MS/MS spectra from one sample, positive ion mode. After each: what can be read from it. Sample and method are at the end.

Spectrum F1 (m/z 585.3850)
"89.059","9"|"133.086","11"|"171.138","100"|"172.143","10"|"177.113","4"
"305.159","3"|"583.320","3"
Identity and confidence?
[M+H]+ of C28H56O12; best candidate, uncertain: CCCCCCCC(=O)OCCOCCOCCOCCOCCOCCOCCOCCOCCOCCO. Eluted at 3.4 min.
Peak assignments: 171.138 C10H19O2+; 133.086 C6H13O3+; 89.059 C4H9O2+
Possible structures for C28H56O12 [M+H]+ (probability): CCCCCCCC(=O)OCCOCCOCCOCCOCCOCCOCCOCCOCCOCCO 55%; CCCCC(CC)C(=O)OCCOCCOCCOCCOCCOCCOCCOCCOCCOCCO 11%; none of these 34%

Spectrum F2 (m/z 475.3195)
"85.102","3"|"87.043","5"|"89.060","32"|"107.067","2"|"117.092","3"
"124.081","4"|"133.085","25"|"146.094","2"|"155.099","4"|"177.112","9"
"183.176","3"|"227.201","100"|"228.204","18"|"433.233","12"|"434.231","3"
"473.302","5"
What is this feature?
Best ion formula, uncertain: C30H44NaO3+. This ion alone may not settle the call. Eluted at 4.3 min.
Peak assignments: 227.201 C14H27O2+

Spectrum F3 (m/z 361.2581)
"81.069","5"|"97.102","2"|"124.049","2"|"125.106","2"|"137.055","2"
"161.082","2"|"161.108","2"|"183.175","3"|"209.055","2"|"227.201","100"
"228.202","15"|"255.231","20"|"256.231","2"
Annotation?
Candidate ion formulas, none certain: C19H37O6+ (41% of fragment height). Top candidate: [M+H]+ of C19H36O6. If C19H37O6+: main product ions: 255.231 C16H31O2+, 227.201 C14H27O2+. Eluted at 5.4 min.

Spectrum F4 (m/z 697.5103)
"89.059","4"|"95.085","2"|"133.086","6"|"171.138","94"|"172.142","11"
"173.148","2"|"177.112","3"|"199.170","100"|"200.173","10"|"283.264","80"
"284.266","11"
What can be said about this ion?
Best ion formula, uncertain: C36H73O12+. Eluted at 5.8 min.
Peak assignments: 283.264 C18H35O2+; 199.170 C12H23O2+; 171.138 C10H19O2+; 133.086 C6H13O3+; 89.059 C4H9O2+
Possible structures for C36H72O12 [M+H]+ (probability): CCCCCCCCCCCCCCCC(=O)OCCOCCOCCOCCOCCOCCOCCOCCOCCOCCO 35%; CCCCCCCCOCCOCCOCCOCCOCCOCCOCCOCCOCCOCCOC(=O)CCCCCCC 9%; CCCCCCCCCC(=O)OCCOCCOCCOCCOCCOCCOCCOCCOCCOCCOCCCCCC 7%; none of these 49%

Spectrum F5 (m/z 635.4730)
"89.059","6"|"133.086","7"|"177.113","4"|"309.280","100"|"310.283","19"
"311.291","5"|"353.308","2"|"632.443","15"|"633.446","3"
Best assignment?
Tentatively CCCCCCCCC=CCCCCCCCC(=O)OCCOCCOCCOCCOCCOCCOCCOCCO or a related isomer (C34H66O10, [M+H]+). Likely class: Fatty Acyls. Eluted at 5.9 min.
Peak assignments: 309.280 C20H37O2+
Possible structures for C34H66O10 [M+H]+ (probability): CCCCCCCCC=CCCCCCCCC(=O)OCCOCCOCCOCCOCCOCCOCCOCCO 64%; none of these 36%

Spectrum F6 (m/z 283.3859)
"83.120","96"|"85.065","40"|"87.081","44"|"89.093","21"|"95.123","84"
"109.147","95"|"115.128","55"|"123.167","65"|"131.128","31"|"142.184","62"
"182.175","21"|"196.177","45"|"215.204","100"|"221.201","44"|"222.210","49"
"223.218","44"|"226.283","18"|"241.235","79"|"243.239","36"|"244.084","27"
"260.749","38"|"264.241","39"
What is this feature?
Unknown. Eluted at 6.0 min.

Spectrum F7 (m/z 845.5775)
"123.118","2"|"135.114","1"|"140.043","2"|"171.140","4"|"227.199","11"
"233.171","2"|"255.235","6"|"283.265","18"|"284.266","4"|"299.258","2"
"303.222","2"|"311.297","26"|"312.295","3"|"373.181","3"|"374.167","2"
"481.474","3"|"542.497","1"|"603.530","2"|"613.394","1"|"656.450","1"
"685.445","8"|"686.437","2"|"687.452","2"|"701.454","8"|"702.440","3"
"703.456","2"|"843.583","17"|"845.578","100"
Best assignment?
Best ion formula, uncertain: C44H86KO12+. This ion alone may not settle the call. Eluted at 7.9 min.

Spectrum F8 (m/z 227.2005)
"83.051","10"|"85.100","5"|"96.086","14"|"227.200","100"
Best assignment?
Composition C14H27O2+; not identified further. This scan alone may not settle the call. Eluted at 8.0 min.

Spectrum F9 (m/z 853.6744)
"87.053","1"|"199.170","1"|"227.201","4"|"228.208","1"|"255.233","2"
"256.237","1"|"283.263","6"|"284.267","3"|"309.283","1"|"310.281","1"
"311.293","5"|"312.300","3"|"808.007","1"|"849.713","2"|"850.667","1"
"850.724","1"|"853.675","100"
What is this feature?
[M+Na]+ of C48H94O10; probably CCCCCCCCCCCCCCCCCC(=O)OCCOCCOCCOCCOCCOCCOCCOC(=O)CCCCCCCCCCCCCCC or a near isomer. Likely class: Glycerolipids. This ion alone may not settle the call. Eluted at 8.0 min.
Peak assignments: 853.675 C48H94NaO10+ precursor; 311.293 C20H39O2+; 283.263 C18H35O2+; 255.233 C16H31O2+; 227.201 C14H27O2+; 199.170 C12H23O2+

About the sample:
Organism or sample type: Homo sapiens
Acquired on: maXis
Sample: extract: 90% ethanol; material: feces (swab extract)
Data set: AMG 500 09202016
Keywords: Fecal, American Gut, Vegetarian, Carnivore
